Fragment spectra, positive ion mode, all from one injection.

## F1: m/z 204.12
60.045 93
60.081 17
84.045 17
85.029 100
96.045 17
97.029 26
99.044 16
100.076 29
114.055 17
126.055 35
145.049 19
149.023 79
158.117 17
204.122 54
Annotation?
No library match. No formula scored well. Elutes at 290 s.

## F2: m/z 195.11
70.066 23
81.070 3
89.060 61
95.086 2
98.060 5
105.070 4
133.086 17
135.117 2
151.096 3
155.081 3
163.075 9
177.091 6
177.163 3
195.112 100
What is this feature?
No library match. No formula scored well. By mass alone: 133.086 C6H13O3+, 98.060 C5H8NO+, 89.060 C4H9O2+. Commonly read as 133.086 (polyethylene glycol unit), 89.060 (polyethylene glycol unit), though other structures fit. Elutes at 292 s.

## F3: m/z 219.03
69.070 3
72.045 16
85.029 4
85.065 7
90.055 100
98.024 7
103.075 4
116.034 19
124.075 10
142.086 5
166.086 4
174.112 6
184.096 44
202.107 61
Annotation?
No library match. No formula scored well. By mass alone: 98.024 C4H4NO2+, 90.055 C3H8NO2+. Elutes at 289 s.

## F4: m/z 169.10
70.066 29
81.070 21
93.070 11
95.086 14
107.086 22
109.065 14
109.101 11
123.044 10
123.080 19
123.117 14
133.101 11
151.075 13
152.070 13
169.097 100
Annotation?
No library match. No formula scored well. By mass alone: 133.101 C10H13+, 107.086 C8H11+, 95.086 C7H11+, 93.070 C7H9+. Elutes at 295 s.

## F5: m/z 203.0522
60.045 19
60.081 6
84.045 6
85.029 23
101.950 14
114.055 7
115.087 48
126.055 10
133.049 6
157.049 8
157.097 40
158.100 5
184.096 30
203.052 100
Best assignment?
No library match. No formula scored well. By mass alone: 133.049 C5H9O4+, 126.055 C6H8NO2+. Elutes at 289 s.

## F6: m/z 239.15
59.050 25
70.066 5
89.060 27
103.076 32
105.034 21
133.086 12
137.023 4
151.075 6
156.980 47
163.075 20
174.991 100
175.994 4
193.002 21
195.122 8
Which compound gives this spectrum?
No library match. No formula scored well. By mass alone: 133.086 C6H13O3+, 103.076 C5H11O2+, 89.060 C4H9O2+. Commonly read as 89.060 (polyethylene glycol unit), though other structures fit. Elutes at 294 s.

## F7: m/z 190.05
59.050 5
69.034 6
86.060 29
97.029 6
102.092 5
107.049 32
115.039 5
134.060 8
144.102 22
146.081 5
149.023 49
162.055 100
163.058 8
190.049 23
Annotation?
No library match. No formula scored well. By mass alone: 107.049 C7H7O+, 97.029 C5H5O2+. Elutes at 291 s.

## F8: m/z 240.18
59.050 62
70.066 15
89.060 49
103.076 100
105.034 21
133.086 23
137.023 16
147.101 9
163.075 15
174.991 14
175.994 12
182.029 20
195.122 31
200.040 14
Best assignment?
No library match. No formula scored well. Elutes at 292 s.

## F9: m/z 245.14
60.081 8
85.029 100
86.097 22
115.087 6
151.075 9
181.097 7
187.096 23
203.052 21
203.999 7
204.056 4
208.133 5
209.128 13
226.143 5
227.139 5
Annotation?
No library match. No formula scored well. By mass alone: 115.087 C5H11N2O+. Elutes at 296 s.

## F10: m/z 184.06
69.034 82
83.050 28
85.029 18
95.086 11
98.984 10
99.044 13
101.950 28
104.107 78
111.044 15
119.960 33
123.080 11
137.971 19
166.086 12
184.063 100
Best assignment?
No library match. No formula scored well. By mass alone: 111.044 C6H7O2+, 99.044 C5H7O2+. Elutes at 292 s.

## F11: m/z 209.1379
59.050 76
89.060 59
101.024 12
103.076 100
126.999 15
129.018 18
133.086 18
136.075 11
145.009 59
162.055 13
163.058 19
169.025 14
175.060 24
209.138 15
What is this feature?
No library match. No formula scored well. By mass alone: 136.075 C8H10NO+, 133.086 C6H13O3+, 103.076 C5H11O2+, 89.060 C4H9O2+. Commonly read as 133.086 (polyethylene glycol unit), 89.060 (polyethylene glycol unit), though other structures fit. Elutes at 291 s.

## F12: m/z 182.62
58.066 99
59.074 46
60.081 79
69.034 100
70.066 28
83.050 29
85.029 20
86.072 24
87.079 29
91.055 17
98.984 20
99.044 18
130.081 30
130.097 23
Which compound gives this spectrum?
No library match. No formula scored well. Elutes at 291 s.

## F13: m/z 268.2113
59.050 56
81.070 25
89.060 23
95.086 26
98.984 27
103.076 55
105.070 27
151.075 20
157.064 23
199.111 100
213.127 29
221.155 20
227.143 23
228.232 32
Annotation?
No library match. No formula scored well. By mass alone: 95.086 C7H11+. Elutes at 293 s.

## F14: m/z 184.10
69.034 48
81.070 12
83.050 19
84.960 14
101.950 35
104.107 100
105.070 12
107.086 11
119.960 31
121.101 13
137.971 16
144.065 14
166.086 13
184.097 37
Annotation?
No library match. No formula scored well. By mass alone: 107.086 C8H11+, 104.107 C5H14NO+. Commonly read as 104.107 (choline), though other structures fit. Elutes at 291 s.

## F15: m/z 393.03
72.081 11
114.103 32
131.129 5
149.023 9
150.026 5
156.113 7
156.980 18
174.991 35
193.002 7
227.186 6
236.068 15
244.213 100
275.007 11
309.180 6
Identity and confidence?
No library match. No formula scored well. By mass alone: 156.113 C7H14N3O+, 131.129 C5H15N4+, 114.103 C5H12N3+. Elutes at 293 s.

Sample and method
Source: Aspergillus wentii
Instrument: Q Exactive
Study: FAC-MS A terreus
